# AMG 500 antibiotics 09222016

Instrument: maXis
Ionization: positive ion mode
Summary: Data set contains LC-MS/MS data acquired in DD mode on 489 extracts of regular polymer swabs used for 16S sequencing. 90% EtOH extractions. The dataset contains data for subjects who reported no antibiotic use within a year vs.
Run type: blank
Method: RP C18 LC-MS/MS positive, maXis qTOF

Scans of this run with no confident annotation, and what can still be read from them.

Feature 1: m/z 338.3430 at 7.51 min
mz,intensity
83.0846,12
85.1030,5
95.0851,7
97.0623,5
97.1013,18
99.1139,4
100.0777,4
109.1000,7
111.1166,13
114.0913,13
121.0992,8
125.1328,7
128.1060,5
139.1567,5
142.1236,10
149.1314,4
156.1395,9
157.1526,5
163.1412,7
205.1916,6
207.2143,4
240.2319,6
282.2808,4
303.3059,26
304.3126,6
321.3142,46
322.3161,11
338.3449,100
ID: Formula candidates: C22H44NO+ (67% of fragment height). If right, neutral C22H43NO, [M+H]+. Assuming C22H44NO+: fragment formulas: 321.3142 C22H41O+, 303.3059 C22H39+, 282.2808 C18H36NO+, 240.2319 C15H30NO+, 149.1314 C11H17+, 142.1236 C8H16NO+, 128.1060 C7H14NO+, 125.1328 C9H17+, 114.0913 C6H12NO+, 111.1166 C8H15+, 97.1013 C7H13+, 95.0851 C7H11+, 83.0846 C6H11+. Mass differences fit H2O + NH3 to 303.3059.

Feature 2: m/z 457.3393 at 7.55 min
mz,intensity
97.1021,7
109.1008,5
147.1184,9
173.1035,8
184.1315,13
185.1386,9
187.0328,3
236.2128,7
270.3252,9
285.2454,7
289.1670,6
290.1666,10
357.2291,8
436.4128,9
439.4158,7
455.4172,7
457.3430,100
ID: No annotation.

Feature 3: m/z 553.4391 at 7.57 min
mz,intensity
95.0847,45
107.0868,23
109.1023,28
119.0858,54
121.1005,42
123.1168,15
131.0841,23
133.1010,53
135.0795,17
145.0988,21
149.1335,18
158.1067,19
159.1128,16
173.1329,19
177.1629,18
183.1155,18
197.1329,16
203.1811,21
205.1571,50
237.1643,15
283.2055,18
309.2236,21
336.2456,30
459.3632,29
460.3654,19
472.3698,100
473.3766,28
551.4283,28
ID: Ion formula probably C40H57O+. Class: Prenol lipids. (p = 0.54).
Annotated peaks: 473.3766 C34H49O+ loss of C6H8; 472.3698 C34H48O+•; 459.3632 C33H47O+ loss of C7H10; 336.2456 C24H32O+•; 283.2055 C20H27O+; 237.1643 C18H21+; 197.1329 C15H17+; 183.1155 C14H15+; 177.1629 C13H21+; 173.1329 C13H17+; 135.0795 C9H11O+; 133.1010 C10H13+; 123.1168 C9H15+; 121.1005 C9H13+; 119.0858 C9H11+; 95.0847 C7H11+
Chance of each structure for C40H56O [M+H]+: Rubixanthin, CC(C)=CCCC(C)=CC=CC(C)=CC=CC(C)=CC=CC=C(C)C=CC=C(C)C=CC1=C(C)CC(O)CC1(C)C: 0.17; Mutatochrome, CC(C=CC=C(C)C=CC1=C(C)CCCC1(C)C)=CC=CC=C(C)C=CC=C(C)C1C=C2C(C)(C)CCCC2(C)O1: 0.07; other: 0.76

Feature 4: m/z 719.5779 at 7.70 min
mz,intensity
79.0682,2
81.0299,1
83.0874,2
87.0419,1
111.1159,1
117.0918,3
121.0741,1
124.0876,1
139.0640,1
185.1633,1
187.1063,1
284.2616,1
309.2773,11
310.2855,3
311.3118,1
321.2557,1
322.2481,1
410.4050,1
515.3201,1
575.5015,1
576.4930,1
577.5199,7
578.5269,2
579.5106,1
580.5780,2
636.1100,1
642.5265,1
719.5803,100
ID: Unknown.

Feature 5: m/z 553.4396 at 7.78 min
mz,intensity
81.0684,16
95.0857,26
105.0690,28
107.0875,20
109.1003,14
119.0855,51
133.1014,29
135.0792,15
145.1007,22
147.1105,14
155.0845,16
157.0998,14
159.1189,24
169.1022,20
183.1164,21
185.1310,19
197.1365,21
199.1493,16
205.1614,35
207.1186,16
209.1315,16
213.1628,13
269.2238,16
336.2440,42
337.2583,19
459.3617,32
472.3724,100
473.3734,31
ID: Unassigned.

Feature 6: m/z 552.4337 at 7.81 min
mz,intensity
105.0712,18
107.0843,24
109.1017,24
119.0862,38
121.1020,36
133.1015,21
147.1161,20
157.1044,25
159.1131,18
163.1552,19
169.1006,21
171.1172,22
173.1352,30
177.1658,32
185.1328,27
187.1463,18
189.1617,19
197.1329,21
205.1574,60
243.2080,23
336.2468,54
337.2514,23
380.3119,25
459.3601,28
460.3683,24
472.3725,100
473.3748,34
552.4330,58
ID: No confident match or formula.

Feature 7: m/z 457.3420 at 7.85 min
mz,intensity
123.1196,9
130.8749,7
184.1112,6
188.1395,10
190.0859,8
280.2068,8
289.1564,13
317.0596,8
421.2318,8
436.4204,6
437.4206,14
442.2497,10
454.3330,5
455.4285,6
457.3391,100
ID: Ion formula probably C24H51NaO4P+. This ion alone may not settle the call.

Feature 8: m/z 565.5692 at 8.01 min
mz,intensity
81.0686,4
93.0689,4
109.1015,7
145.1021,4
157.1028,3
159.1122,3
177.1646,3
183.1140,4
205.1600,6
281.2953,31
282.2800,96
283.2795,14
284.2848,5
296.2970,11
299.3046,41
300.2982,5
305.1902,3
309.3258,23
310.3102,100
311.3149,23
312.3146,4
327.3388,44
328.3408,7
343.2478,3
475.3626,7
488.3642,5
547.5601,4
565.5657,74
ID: Likely N-[2-(hexadecanoylamino)ethyl]octadecanamide, CCCCCCCCCCCCCCCCCC(=O)NCCNC(=O)CCCCCCCCCCCCCCC or a close isomer (C36H72N2O2, [M+H]+). (p = 0.71).
Annotated peaks: 565.5657 C36H73N2O2+ precursor; 327.3388 C20H43N2O+; 310.3102 C20H40NO+; 309.3258 C20H41N2+; 299.3046 C18H39N2O+; 282.2800 C18H36NO+; 281.2953 C18H37N2+; 145.1021 C11H13+; 109.1015 C8H13+
Chance of each structure for C36H72N2O2 [M+H]+: N-[2-(hexadecanoylamino)ethyl]octadecanamide, CCCCCCCCCCCCCCCCCC(=O)NCCNC(=O)CCCCCCCCCCCCCCC: 0.71; other: 0.29

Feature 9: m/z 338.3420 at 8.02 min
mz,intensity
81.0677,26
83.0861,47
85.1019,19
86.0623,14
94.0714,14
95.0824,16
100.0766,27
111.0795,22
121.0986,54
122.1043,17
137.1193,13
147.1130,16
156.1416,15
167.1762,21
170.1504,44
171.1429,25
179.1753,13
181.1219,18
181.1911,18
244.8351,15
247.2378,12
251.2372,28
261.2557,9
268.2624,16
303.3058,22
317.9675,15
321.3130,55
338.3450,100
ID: Mass differences fit H2O + NH3 to 303.3058.

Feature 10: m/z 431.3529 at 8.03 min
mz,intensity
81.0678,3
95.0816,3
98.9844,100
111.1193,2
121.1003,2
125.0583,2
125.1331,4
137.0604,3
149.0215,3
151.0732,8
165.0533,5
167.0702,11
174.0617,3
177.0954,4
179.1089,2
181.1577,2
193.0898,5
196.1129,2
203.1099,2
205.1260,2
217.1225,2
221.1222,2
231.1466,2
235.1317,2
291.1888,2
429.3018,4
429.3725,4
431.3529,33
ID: Ion formula probably C28H47O3+. This scan alone may not settle the call. Some main peaks are unassigned, so the spectrum may be mixed.

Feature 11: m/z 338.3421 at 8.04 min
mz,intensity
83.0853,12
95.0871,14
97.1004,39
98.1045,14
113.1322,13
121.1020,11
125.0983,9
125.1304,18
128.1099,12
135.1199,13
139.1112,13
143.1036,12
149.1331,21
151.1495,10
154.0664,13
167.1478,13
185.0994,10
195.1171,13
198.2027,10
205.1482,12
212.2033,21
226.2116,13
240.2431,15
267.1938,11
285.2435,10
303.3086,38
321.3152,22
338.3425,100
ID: Ion formula C22H44NO+; adduct and structure open.

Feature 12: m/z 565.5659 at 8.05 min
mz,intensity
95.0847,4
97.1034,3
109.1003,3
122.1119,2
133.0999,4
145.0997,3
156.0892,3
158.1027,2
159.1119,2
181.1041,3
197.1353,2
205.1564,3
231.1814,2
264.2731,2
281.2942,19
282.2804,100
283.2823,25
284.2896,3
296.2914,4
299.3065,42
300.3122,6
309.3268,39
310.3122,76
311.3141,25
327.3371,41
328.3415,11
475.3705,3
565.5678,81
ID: Likely N-[2-(hexadecanoylamino)ethyl]octadecanamide, CCCCCCCCCCCCCCCCCC(=O)NCCNC(=O)CCCCCCCCCCCCCCC or a close isomer (C36H72N2O2, [M+H]+). (p = 0.72).
Annotated peaks: 565.5678 C36H73N2O2+ precursor; 327.3371 C20H43N2O+; 310.3122 C20H40NO+; 309.3268 C20H41N2+; 299.3065 C18H39N2O+; 282.2804 C18H36NO+; 281.2942 C18H37N2+
Chance of each structure for C36H72N2O2 [M+H]+: N-[2-(hexadecanoylamino)ethyl]octadecanamide, CCCCCCCCCCCCCCCCCC(=O)NCCNC(=O)CCCCCCCCCCCCCCC: 0.72; other: 0.28

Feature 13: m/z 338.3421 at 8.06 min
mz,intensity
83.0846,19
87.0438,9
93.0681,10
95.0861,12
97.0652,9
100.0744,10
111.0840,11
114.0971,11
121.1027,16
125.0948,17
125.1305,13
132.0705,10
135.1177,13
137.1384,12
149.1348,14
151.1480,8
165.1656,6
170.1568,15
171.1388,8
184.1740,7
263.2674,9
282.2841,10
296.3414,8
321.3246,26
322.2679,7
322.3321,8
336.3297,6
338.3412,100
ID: Ion formula C22H44NO+; adduct and structure open.

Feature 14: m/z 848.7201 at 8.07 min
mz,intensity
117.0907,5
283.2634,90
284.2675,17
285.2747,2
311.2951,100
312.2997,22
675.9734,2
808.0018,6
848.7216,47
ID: Tentatively CCCCCCCCCCCCCCCCCC(=O)OCCOCCOCCOCCOCCOCCOCCOC(=O)CCCCCCCCCCCCCCC or a related isomer (C48H94O10, [M+NH4]+). Class: Glycerolipids. (p = 0.53).
Annotated peaks: 848.7216 C48H98NO10+ precursor; 311.2951 C20H39O2+; 283.2634 C18H35O2+; 117.0907 C6H13O2+
Chance of each structure for C48H94O10 [M+NH4]+: CCCCCCCCCCCCCCCCCC(=O)OCCOCCOCCOCCOCCOCCOCCOC(=O)CCCCCCCCCCCCCCC: 0.45; other: 0.55

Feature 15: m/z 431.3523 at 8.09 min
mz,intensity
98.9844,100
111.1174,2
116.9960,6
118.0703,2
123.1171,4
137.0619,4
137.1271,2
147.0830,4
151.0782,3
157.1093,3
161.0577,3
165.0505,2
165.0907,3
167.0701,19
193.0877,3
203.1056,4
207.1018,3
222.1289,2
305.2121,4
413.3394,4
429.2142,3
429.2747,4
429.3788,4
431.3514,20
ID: Ion formula probably C28H47O3+. This scan alone may not settle the call. Some main peaks are unassigned, so the spectrum may be mixed.

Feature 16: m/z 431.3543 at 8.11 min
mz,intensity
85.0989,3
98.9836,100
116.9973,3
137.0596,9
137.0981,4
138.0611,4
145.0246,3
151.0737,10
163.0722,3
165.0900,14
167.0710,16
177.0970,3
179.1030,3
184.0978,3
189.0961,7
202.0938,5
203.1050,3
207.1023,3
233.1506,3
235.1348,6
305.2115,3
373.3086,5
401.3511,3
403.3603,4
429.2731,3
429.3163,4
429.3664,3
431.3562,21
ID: Ion formula probably C28H47O3+. This scan alone may not settle the call. Some main peaks are unassigned, so the spectrum may be mixed.

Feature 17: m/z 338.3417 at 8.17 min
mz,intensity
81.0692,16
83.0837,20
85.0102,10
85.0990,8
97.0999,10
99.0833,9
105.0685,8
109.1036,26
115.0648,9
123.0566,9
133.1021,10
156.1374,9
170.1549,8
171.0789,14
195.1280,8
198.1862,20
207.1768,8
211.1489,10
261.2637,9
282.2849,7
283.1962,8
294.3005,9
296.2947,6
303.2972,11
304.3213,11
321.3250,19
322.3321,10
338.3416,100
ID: Ion formula probably C22H44NO+.

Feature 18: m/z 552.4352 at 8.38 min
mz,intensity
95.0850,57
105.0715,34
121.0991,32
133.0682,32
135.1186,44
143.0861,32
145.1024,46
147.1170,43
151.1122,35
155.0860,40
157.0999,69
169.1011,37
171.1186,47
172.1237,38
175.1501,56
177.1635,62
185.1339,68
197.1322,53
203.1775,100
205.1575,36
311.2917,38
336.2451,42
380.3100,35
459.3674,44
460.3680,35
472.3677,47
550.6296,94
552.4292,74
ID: Unknown.

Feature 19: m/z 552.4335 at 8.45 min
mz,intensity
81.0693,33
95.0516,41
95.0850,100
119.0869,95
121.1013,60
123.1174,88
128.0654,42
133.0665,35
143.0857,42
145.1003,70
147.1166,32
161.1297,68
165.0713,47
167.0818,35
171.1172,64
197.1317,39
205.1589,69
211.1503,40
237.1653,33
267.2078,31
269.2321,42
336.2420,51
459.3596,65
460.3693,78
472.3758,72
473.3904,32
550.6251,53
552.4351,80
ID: Not annotated.
